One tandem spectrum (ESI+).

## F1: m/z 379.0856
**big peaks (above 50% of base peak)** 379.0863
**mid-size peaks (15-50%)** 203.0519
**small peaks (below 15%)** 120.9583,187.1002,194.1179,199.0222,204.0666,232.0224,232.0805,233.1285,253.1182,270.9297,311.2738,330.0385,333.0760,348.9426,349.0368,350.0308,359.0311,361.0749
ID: Mass differences fit H2O to 361.0749, C6H8O6 to 203.0519, C6H12O6 to 199.0222. No confident formula. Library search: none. tR 57 s.

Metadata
Sample origin: Homo sapiens
MS platform: maXis
Material: urine
Clinical group: healthy
Project: DrugMetabolism
Keywords: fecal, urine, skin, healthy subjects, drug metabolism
